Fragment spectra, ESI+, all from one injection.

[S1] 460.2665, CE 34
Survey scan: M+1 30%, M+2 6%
(103.0532, 57) (C8H7+); (107.0842, 260) (C8H11+); (108.0839, 28); (111.0402, 31); (112.8941, 25); (119.0844, 999) (C9H11+); (120.0873, 107); (125.1065, 55); (127.0747, 38); (129.0539, 56) (C6H9O3+); (135.0787, 503) (C9H11O+); (136.0817, 70); (136.1198, 60); (147.0606, 46); (148.0548, 24); (148.8610, 27); (151.0360, 54); (160.1190, 25); (193.9414, 35); (225.0882, 69); (225.1053, 37); (259.1320, 32); (310.1665, 81); (314.0859, 32); (315.1274, 33); (336.1049, 44); (386.2746, 27); (389.0664, 24)
What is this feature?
Composition C26H38NO6+; not identified further. This scan alone may not settle the call. Retention 1009 s.

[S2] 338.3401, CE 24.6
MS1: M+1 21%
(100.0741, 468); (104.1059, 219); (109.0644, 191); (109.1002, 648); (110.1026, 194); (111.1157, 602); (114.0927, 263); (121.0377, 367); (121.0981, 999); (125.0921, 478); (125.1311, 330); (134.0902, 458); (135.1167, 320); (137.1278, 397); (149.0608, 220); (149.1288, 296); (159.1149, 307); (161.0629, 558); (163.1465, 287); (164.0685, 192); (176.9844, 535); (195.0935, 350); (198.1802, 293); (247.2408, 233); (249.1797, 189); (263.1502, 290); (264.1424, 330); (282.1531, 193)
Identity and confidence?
Best ion formula, uncertain: C22H44NO+. Much of the strong signal is not assigned to this ion. Retention 1020 s.

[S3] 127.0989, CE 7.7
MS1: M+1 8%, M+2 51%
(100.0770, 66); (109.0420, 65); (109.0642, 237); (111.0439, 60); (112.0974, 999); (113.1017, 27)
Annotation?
Formula: undetermined. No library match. Retention 1025 s.

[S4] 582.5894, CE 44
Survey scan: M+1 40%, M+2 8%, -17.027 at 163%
(104.1061, 46) (C5H14NO+); (114.0885, 51); (265.0821, 34); (281.2939, 57) (C18H37N2+); (282.2772, 999) (C18H36NO+); (283.2780, 37); (400.1132, 21)
What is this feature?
Best ion formula, uncertain: C36H76N3O2+. Retention 1004 s.
Candidates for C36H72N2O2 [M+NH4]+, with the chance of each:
- N-[2-(hexadecanoylamino)ethyl]octadecanamide, CCCCCCCCCCCCCCCCCC(=O)NCCNC(=O)CCCCCCCCCCCCCCC (43%)
- other (57%)

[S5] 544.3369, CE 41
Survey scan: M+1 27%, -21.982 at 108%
(100.9464, 29); (104.1060, 726) (C5H14NO+); (117.0686, 42) (C9H9+); (124.9976, 190); (126.0874, 45); (146.9802, 51); (149.0986, 26); (184.0716, 999) (C5H15NO4P+); (184.1559, 31); (248.8048, 38); (324.2124, 32); (339.2826, 22)
Best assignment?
Probably LPC 20:4, C28H50NO7P, as [M+H]+. Retention 1026 s.

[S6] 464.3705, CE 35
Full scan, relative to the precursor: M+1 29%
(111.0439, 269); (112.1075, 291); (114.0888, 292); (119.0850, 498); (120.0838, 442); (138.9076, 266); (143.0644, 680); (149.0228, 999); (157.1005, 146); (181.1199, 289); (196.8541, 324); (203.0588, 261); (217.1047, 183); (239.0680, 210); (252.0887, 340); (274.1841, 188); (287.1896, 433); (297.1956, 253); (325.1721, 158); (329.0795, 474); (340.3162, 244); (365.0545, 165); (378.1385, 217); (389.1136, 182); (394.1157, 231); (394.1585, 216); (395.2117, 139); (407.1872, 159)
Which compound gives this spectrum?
Best ion formula, uncertain: C28H50NO4+. Much of the strong signal is not assigned to this ion. Retention 1007 s.

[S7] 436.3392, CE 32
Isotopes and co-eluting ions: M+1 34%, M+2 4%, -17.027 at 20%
(100.0735, 59); (102.0895, 42); (113.0571, 87); (114.0884, 34); (121.0280, 57) (C7H5O2+); (129.0161, 77); (133.0490, 50) (C5H9O4+); (134.0943, 41); (135.0798, 56) (C9H11O+); (139.0106, 101); (139.0508, 50); (147.0438, 58) (C9H7O2+); (147.1152, 145) (C11H15+); (149.0224, 999) (C8H5O3+); (150.0234, 91); (167.0307, 67); (169.0940, 192); (177.9796, 70); (190.8463, 125); (238.1165, 40); (240.2321, 96); (269.1328, 53); (297.0755, 39); (321.2086, 67); (357.1725, 36); (358.6704, 167); (359.1475, 74); (381.1037, 67)
Which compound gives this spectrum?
Best ion formula, uncertain: C26H46NO4+. Class: Benzene and substituted derivatives. Retention 1012 s.
Candidates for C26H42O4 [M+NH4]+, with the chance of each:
- Dinonyl phthalate, CCCCCCCCCOC(=O)c1ccccc1C(=O)OCCCCCCCCC (14%)
- Octyl decyl phthalate, CCCCCCCCCCOC(=O)c1ccccc1C(=O)OCCCCCCCC (5%)
- other (81%)

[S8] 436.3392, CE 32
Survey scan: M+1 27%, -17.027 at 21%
(102.1282, 27); (104.0704, 52) (C4H10NO2+); (110.0667, 22); (123.1173, 36); (132.0797, 48) (C9H10N+); (137.0585, 42) (C8H9O2+); (149.0224, 999) (C8H5O3+); (149.1274, 68); (150.0244, 53); (168.8629, 59); (191.1145, 55); (194.1173, 67) (C11H16NO2+); (205.1239, 76); (214.9656, 98); (258.8294, 20); (284.0518, 38); (284.1573, 71); (284.1984, 27); (325.1784, 70); (338.2055, 44); (354.3676, 48)
What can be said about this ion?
Best ion formula, uncertain: C26H46NO4+. Class: Benzene and substituted derivatives. Retention 1003 s.

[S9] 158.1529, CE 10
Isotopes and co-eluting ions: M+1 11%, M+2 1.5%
(102.0910, 392) (C5H12NO+ (loss of C4H8)); (103.0972, 21); (114.0940, 31); (114.9792, 30); (114.9927, 11); (130.0720, 9); (131.0454, 10); (141.0378, 17); (158.1532, 999) (C9H20NO+ precursor)
Best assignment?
Best ion formula, uncertain: C9H20NO+. Retention 1017 s.

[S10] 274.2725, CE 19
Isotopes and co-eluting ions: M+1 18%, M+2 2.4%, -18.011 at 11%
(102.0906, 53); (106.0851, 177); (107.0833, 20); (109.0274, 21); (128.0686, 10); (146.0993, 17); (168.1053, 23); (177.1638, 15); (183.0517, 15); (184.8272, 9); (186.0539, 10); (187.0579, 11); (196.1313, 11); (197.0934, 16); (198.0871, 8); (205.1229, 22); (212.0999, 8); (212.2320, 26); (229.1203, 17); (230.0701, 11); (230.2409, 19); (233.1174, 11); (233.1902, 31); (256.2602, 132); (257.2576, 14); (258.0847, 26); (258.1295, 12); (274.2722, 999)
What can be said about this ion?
Composition C16H36NO2+; not identified further. Retention 1011 s.

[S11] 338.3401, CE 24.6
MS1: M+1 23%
(100.0736, 466); (100.1121, 276) (C6H14N+); (102.0913, 634) (C5H12NO+); (105.0711, 177); (107.0852, 299) (C8H11+); (109.1009, 973) (C8H13+); (111.0801, 325) (C7H11O+); (111.1162, 387) (C8H15+); (112.1209, 217); (114.0908, 830) (C6H12NO+); (115.0917, 191); (121.1007, 509) (C9H13+); (125.0955, 999) (C8H13O+); (125.1318, 346) (C9H17+); (128.1046, 184); (135.1195, 742); (149.1310, 659) (C11H17+); (153.1237, 270); (156.0721, 441); (163.1471, 528) (C12H19+); (190.0824, 193); (191.1783, 282); (192.1813, 190); (206.1972, 203); (219.2087, 258); (321.3124, 174) (C22H41O+ (loss of NH3)); (322.3147, 156); (338.3403, 145) (C22H44NO+ precursor)
What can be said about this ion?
Probably FA 22:1 amide, C22H43NO, as [M+H]+. Retention 1010 s.

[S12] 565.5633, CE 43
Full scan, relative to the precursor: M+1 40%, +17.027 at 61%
(111.0880, 41); (114.0884, 27); (121.0663, 46); (173.0796, 59); (174.9354, 39); (175.1281, 67); (223.0371, 62); (270.1508, 21); (281.2966, 51); (282.2776, 847) (C18H36NO+); (283.2831, 62); (294.7831, 45); (299.3006, 37); (309.3235, 120) (C20H41N2+); (310.3088, 999) (C20H40NO+); (311.3094, 59); (322.1584, 47); (323.2536, 24); (371.2556, 28); (380.3228, 47)
What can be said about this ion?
Tentatively N-[2-(hexadecanoylamino)ethyl]octadecanamide, CCCCCCCCCCCCCCCCCC(=O)NCCNC(=O)CCCCCCCCCCCCCCC or a related isomer (C36H72N2O2, [M+H]+). This scan alone may not settle the call. Retention 1003 s.
Candidates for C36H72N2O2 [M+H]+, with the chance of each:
- N-[2-(hexadecanoylamino)ethyl]octadecanamide, CCCCCCCCCCCCCCCCCC(=O)NCCNC(=O)CCCCCCCCCCCCCCC (69%)
- other (31%)

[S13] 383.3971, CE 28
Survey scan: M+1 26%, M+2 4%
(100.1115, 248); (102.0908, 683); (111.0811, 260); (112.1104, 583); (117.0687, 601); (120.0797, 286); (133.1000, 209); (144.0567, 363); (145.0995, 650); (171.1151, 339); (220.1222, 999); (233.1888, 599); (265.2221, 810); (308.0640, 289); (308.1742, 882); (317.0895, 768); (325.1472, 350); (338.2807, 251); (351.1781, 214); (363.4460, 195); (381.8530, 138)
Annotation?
Fragments with one fitting formula: 171.1151 C13H15+, 133.1000 C10H13+, 120.0797 C8H10N+, 117.0687 C9H9+, 102.0908 C5H12NO+, 100.1115 C6H14N+. Possible markers: 120.0797 (phenylalanine immonium). Formula: undetermined. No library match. Retention 1011 s.

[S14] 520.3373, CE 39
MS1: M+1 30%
(102.0909, 44) (C5H12NO+); (104.1059, 939) (C5H14NO+); (105.1123, 53); (124.9995, 217) (C2H6O4P+); (146.9805, 27); (181.0219, 39); (184.0718, 999) (C5H15NO4P+); (194.1124, 20); (240.0976, 21); (258.1044, 27); (268.0943, 36)
Identity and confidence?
C26H51NO7P+; most likely C26H50NO7P as [M+H]+. No structure assigned. Class: Glycerophospholipids. Retention 1020 s.

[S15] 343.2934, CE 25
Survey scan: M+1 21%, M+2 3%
(109.1000, 107) (C8H13+); (166.1630, 23); (207.0985, 22); (213.0867, 29); (240.2308, 999) (C15H30NO+); (241.2329, 59)
Identity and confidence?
Best ion formula, uncertain: C19H39N2O3+. This spectrum alone may not be enough to confirm it. Retention 1021 s.

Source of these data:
Sample origin: Homo sapiens
Acquired on: Agilent 6550 QTOF
Run details: material: follicular fluid; clinical group: unexplained infertility; method: RPLC positive mode; sample source: Follicular fluid; fertility status: UI
Data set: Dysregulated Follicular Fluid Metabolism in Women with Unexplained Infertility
